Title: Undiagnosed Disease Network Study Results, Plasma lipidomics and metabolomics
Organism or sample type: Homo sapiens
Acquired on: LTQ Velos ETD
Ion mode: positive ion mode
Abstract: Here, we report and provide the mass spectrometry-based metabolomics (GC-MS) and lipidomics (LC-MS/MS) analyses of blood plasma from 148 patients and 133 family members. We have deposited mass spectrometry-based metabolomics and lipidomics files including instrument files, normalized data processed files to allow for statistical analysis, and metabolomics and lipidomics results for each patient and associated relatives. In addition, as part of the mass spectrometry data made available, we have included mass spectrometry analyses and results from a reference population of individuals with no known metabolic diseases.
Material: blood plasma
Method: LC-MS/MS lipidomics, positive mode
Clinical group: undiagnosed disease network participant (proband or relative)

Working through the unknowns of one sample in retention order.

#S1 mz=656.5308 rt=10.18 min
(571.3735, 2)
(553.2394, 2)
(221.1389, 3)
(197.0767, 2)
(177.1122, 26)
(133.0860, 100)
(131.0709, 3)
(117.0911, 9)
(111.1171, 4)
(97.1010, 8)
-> [M+NH4]+ of C34H70O10; a weak lead is CCCCCCCCCCCCCCCCOCCOCCOCCOCCOCCOCCOCCOCCOCCO or something close to it. Likely class: Organooxygen compounds. Estimated probability 0.61.
Peak assignments: m/z 97.1010 C7H13+; m/z 117.0911 C6H13O2+
Chance of each structure for C34H70O10 [M+NH4]+: CCCCCCCCCCCCCCCCOCCOCCOCCOCCOCCOCCOCCOCCOCCO (61%); none of these (39%)

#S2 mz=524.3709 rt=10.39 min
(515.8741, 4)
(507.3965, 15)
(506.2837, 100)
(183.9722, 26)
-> Composition C26H55NO7P+; not identified further. Some main peaks are unassigned, so the spectrum may be mixed.

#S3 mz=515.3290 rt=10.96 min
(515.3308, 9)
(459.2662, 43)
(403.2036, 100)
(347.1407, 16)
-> C31H48O4P+; most likely C31H47O4P as [M+H]+. No structure assigned. Estimated probability 0.85.
Peak assignments: m/z 347.1407 C19H24O4P+; m/z 403.2036 C23H32O4P+; m/z 459.2662 C27H40O4P+; m/z 515.3308 C31H48O4P+ (precursor)

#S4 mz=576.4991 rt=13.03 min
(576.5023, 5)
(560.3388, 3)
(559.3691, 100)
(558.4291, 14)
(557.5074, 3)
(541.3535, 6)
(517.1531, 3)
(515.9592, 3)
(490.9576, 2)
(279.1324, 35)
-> Tentative composition C36H66NO4+. This scan alone may not settle the call. Some main peaks are unassigned, so the spectrum may be mixed.

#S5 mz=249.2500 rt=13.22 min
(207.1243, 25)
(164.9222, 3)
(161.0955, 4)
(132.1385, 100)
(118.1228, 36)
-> No annotation.

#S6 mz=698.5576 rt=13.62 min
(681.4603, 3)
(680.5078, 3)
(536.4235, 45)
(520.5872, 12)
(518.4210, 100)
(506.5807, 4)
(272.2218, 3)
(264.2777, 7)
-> Composition C40H76NO8+; not identified further. This scan alone may not settle the call.

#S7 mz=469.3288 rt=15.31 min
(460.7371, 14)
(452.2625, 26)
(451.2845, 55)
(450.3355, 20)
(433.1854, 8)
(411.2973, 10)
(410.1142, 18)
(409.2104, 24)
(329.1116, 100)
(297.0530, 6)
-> Tentative composition C28H46NaO4+. This ion alone may not settle the call.

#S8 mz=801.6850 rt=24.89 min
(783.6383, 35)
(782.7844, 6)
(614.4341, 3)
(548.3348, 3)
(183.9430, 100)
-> Tentative composition C46H94N2O6P+. This scan alone may not settle the call. Some main peaks are unassigned, so the spectrum may be mixed.

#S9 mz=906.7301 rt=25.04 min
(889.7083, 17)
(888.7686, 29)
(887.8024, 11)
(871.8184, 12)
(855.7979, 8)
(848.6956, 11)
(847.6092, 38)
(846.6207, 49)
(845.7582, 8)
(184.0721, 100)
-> Tentative composition C54H101NO7P+.

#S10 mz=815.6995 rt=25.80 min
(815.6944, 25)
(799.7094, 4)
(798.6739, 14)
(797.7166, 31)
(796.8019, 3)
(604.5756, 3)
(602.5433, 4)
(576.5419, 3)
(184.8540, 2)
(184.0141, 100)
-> Probably SM 42:1;O2, C47H95N2O6P, as [M+H]+. Estimated probability 0.80.
Peak assignments: m/z 798.6739 C47H93NO6P+; m/z 815.6944 C47H96N2O6P+ (precursor)

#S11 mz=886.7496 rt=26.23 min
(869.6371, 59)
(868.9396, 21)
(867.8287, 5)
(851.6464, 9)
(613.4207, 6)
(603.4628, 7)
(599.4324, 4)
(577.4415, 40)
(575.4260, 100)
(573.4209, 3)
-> Tentative composition C55H100NO7+. This scan alone may not settle the call.

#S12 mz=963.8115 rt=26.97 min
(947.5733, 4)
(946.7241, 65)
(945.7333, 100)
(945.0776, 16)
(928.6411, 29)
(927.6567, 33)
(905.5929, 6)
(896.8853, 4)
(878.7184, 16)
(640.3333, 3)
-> Tentative composition C61H107N2O6+. This ion alone may not settle the call. Some main peaks are unassigned, so the spectrum may be mixed.

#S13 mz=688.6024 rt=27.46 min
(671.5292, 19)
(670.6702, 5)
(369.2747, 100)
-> Tentative composition C47H78NO2+. This scan alone may not settle the call. Some main peaks are unassigned, so the spectrum may be mixed.

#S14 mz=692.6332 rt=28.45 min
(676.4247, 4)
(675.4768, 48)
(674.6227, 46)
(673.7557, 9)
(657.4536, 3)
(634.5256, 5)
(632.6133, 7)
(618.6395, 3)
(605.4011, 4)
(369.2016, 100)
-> Tentative composition C47H82NO2+. This scan alone may not settle the call.

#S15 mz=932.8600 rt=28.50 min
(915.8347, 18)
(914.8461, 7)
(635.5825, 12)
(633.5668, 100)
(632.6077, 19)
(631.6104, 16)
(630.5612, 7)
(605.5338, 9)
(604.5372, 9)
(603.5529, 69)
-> Tentative composition C59H114NO6+. This scan alone may not settle the call.

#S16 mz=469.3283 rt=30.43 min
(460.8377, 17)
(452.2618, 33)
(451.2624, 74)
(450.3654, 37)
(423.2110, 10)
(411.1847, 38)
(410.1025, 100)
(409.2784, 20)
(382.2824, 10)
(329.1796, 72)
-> Tentative composition C28H46NaO4+. This ion alone may not settle the call.

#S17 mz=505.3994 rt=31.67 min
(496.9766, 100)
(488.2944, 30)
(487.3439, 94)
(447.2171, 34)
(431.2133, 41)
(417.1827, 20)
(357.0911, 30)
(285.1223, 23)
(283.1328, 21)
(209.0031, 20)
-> Tentative composition C30H53N2O4+. This scan alone may not settle the call. Some main peaks are unassigned, so the spectrum may be mixed.
